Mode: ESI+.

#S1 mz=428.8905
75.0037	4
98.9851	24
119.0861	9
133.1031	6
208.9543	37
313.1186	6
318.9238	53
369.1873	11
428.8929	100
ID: Ion C9H16Cl6O4P+, likely [M+H]+ of C9H15Cl6O4P; structure open. RT = 48 s

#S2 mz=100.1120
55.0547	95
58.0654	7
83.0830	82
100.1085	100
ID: Mass differences fit C2H7N to 55.0547. By mass alone: 58.0654 C3H8N+, 55.0547 C4H7+. RT = 5 s

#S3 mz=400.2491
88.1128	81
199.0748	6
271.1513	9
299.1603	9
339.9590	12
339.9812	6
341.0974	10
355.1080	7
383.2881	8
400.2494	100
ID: By mass alone: 88.1128 C5H14N+. Candidate ion formulas, none certain: C24H34NO4+ (score 0.10, explains 29%). RT = 7 s

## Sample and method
Organism or sample type: Homo sapiens
Sample metadata: treatment: rest; clinical group: scleroderma, high risk, normal pulmonary pressures; method: reversed-phase LC-MS, positive mode, QTOF; material: plasma
Dataset: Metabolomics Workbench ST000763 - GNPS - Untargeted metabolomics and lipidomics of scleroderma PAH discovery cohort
